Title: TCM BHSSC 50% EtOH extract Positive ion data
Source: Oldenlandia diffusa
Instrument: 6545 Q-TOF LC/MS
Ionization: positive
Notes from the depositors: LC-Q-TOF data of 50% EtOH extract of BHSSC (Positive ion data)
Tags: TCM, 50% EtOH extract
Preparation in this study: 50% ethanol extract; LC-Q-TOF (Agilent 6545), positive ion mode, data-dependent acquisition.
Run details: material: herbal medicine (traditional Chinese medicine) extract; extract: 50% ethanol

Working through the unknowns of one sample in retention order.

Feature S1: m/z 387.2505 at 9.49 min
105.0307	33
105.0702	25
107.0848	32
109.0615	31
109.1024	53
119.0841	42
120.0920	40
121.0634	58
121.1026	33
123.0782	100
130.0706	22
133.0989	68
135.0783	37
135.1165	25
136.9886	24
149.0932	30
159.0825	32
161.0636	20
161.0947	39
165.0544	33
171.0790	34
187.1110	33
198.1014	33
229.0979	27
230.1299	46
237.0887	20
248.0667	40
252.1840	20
Small ions: 135.1165 C10H15+, 105.0702 C8H9+.

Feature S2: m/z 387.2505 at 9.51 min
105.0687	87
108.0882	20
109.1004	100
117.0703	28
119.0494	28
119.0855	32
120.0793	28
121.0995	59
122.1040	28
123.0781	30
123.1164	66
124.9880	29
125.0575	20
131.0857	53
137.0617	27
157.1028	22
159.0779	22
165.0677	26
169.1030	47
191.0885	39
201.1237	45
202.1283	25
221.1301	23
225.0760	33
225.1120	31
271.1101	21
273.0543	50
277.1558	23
Small ions: 131.0857 C10H11+, 123.1164 C9H15+, 119.0855 C9H11+, 117.0703 C9H9+.

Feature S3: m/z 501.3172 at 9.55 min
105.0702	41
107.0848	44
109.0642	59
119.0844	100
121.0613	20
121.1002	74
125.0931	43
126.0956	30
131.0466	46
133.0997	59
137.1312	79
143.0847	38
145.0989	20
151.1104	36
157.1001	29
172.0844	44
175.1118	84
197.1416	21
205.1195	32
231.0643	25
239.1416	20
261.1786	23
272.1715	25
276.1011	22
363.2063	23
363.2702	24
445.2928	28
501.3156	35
Small ions: 105.0702 C8H9+. Candidate ion formulas, none certain: C28H46NaO6+, score 0.11.

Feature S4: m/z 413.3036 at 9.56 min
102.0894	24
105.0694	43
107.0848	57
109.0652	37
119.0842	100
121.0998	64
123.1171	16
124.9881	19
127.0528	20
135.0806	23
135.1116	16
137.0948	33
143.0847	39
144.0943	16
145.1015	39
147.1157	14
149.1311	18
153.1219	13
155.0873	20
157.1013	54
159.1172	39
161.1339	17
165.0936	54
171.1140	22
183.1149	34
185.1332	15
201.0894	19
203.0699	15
Small ions: 159.1172 C12H15+, 157.1013 C12H13+, 145.1015 C11H13+, 135.1116 C5H15N2O2+, 123.1171 C9H15+, 105.0694 C8H9+.

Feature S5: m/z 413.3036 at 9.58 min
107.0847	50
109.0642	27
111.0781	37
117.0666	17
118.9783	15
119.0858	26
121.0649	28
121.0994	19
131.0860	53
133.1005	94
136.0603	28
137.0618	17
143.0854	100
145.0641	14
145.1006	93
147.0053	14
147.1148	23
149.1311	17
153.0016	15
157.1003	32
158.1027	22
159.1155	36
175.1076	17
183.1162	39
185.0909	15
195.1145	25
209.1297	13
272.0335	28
Ion formula probably C27H41O3+.
Peak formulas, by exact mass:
- 107.0847 C8H11+
- 109.0642 C7H9O+
- 119.0858 C9H11+
- 121.0649 C8H9O+
- 121.0994 C9H13+
- 131.0860 C10H11+
- 133.1005 C10H13+
- 143.0854 C11H11+
- 145.0641 C10H9O+
- 145.1006 C11H13+
- 149.1311 C11H17+
- 157.1003 C12H13+
- 159.1155 C12H15+
- 183.1162 C14H15+
- 195.1145 C15H15+

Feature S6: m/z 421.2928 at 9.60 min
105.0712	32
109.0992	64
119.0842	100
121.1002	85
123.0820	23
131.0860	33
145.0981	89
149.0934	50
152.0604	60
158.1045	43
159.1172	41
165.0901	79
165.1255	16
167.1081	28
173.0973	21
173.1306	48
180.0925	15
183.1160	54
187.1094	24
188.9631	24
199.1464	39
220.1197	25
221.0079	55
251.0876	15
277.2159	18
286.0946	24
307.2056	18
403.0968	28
Small ions: 159.1172 C12H15+, 131.0860 C10H11+.

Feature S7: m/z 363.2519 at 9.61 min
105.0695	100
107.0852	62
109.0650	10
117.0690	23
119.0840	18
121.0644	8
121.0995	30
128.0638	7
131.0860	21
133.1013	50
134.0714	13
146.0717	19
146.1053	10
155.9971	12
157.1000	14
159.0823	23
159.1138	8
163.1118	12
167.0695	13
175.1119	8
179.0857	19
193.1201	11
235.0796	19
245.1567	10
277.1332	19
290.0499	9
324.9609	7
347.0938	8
Ion formula probably C22H35O4+. Another ion of the same compound would help confirm this.
Peak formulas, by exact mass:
- 105.0695 C8H9+
- 107.0852 C8H11+
- 109.0650 C7H9O+
- 117.0690 C9H9+
- 119.0840 C9H11+
- 121.0644 C8H9O+
- 121.0995 C9H13+
- 131.0860 C10H11+
- 133.1013 C10H13+
- 157.1000 C12H13+
- 163.1118 C11H15O+
- 167.0695 C9H11O3+
- 175.1119 C12H15O+
- 179.0857 C14H11+
- 193.1201 C12H17O2+

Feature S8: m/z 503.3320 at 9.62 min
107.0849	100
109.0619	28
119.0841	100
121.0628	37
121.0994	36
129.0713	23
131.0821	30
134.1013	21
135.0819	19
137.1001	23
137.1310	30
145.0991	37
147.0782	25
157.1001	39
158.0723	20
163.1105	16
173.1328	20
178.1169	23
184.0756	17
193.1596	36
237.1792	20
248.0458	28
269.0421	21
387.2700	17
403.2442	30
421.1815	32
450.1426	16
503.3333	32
Small ions: 173.1328 C13H17+, 107.0849 C8H11+.

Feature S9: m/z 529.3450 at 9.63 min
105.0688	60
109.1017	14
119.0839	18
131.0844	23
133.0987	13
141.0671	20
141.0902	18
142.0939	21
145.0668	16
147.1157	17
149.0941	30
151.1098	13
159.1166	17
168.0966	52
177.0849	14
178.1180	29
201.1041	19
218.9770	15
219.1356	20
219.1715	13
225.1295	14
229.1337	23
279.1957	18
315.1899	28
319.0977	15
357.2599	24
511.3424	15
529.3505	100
Small ions: 159.1166 C12H15+, 109.1017 C8H13+.

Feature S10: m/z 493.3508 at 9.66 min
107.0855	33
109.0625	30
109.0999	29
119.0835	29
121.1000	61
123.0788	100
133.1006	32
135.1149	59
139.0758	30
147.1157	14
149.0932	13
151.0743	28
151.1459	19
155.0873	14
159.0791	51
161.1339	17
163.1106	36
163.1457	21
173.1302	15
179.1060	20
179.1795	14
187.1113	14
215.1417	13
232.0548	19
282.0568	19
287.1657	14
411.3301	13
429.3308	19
Mass differences fit CH2O2 + H2O to 429.3308. Small ions: 133.1006 C10H13+, 107.0855 C8H11+. Candidate ion formulas, none certain: C27H50NaO6+, score 0.11.

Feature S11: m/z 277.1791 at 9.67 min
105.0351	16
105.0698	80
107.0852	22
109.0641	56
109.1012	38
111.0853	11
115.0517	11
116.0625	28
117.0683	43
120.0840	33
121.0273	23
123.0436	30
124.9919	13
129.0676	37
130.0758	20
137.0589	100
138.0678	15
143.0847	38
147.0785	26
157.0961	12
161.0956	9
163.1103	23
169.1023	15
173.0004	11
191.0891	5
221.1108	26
Likely formula C17H24O3 ([M+H]+, ion C17H25O3+).
Peak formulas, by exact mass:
- 105.0698 C8H9+
- 107.0852 C8H11+
- 109.0641 C7H9O+
- 109.1012 C8H13+
- 117.0683 C9H9+
- 121.0273 C7H5O2+
- 123.0436 C7H7O2+
- 137.0589 C8H9O2+
- 143.0847 C11H11+
- 147.0785 C10H11O+
- 161.0956 C11H13O+
- 163.1103 C11H15O+

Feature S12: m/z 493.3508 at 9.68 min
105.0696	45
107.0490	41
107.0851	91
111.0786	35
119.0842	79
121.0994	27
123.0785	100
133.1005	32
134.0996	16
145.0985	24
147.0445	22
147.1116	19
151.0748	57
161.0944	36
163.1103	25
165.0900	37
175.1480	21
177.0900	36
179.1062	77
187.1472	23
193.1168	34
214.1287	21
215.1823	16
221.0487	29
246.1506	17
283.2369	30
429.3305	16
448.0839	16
Ion formula probably C29H49O6+.
Peak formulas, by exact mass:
- 105.0696 C8H9+
- 107.0490 C7H7O+
- 107.0851 C8H11+
- 119.0842 C9H11+
- 121.0994 C9H13+
- 133.1005 C10H13+
- 147.0445 C9H7O2+
- 151.0748 C9H11O2+
- 161.0944 C11H13O+
- 163.1103 C11H15O+
- 165.0900 C10H13O2+
- 175.1480 C13H19+
- 177.0900 C11H13O2+
- 179.1062 C11H15O2+
- 187.1472 C14H19+

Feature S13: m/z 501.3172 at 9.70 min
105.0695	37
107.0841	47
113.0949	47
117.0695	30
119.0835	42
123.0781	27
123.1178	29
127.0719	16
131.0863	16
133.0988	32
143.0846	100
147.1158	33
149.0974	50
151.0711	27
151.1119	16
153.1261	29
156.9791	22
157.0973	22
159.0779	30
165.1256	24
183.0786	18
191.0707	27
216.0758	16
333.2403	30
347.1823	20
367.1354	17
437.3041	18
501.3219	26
Small ions: 123.1178 C9H15+, 117.0695 C9H9+, 105.0695 C8H9+.

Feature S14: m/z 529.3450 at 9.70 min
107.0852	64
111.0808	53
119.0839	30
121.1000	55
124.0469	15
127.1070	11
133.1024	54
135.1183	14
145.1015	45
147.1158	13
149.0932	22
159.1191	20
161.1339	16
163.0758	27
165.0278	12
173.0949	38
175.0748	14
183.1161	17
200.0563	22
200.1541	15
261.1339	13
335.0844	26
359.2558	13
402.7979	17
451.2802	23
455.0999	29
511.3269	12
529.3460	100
Small ions: 145.1015 C11H13+, 107.0852 C8H11+.

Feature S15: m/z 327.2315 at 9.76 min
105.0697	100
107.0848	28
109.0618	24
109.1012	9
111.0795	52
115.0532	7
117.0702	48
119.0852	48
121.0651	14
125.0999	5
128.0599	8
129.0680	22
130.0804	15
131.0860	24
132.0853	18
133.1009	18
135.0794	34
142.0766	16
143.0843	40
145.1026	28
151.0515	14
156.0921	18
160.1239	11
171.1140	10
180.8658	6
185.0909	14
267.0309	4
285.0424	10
Likely formula C22H30O2 ([M+H]+, ion C22H31O2+).
Peak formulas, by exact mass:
- 105.0697 C8H9+
- 107.0848 C8H11+
- 109.1012 C8H13+
- 111.0795 C7H11O+
- 115.0532 C9H7+
- 117.0702 C9H9+
- 119.0852 C9H11+
- 121.0651 C8H9O+
- 129.0680 C10H9+
- 131.0860 C10H11+
- 133.1009 C10H13+
- 135.0794 C9H11O+
- 143.0843 C11H11+
Ranked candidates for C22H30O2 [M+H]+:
- C#CC1(O)CCC2C3CCC4=C(C)C(=O)CCC4(C)C3CCC21C: 0.26
- C#CC1(O)CCC2C3CC=C4C=C(OC)CCC4(C)C3CCC21C: 0.10
- CC(=O)C1CCC2C3CCC4=CC(=O)C(C)CC4(C)C3=CCC12C: 0.09
- C#CC1(O)CCC2C3CCC4=CC(=O)CCC4(CC)C3CCC21C: 0.06
- C=C1CC2C(CCC3(C)C2C=CC3(C)O)C2(C)CCC(=O)C(C)=C12: 0.04
- other: 0.45

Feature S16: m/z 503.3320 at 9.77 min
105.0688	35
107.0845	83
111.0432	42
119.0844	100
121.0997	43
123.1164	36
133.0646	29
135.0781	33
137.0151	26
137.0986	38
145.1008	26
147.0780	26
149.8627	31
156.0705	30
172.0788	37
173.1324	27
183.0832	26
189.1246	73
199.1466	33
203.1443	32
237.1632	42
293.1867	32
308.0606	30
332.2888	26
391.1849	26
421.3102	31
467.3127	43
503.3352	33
Mass differences fit 2 H2O to 467.3127. Small ions: 173.1324 C13H17+, 145.1008 C11H13+, 123.1164 C9H15+.

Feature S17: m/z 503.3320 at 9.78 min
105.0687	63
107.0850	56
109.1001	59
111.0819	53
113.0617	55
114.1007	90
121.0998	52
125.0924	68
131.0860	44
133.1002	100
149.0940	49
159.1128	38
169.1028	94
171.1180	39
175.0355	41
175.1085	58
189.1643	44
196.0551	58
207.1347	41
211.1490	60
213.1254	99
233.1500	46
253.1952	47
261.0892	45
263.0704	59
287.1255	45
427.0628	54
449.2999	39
Mass differences fit 3 H2O to 449.2999. Small ions: 131.0860 C10H11+, 107.0850 C8H11+.

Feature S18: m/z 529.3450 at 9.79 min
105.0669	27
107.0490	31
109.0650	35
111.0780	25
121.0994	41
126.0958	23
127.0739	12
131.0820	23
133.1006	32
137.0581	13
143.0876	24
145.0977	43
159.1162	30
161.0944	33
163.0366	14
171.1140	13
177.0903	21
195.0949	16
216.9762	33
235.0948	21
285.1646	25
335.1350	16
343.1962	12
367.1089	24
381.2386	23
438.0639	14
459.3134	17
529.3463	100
Small ions: 159.1162 C12H15+, 133.1006 C10H13+.

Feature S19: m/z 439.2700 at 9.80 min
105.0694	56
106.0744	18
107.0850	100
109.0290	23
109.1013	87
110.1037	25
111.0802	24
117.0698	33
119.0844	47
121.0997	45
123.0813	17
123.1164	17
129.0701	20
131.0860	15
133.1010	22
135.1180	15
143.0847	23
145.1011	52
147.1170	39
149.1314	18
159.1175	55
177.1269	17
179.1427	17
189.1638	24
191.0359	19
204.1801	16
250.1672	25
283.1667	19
Small ions: 147.1170 C11H15+, 145.1011 C11H13+, 133.1010 C10H13+, 131.0860 C10H11+, 129.0701 C10H9+, 123.1164 C9H15+, 123.0813 C8H11O+, 117.0698 C9H9+, 109.1013 C8H13+, 109.0290 C6H5O2+, 107.0850 C8H11+, 105.0694 C8H9+. Candidate ion formulas, none certain: C25H35N4O3+, score 0.15. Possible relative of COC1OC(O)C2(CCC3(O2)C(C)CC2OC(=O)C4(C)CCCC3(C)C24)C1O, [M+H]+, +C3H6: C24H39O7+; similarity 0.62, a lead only.
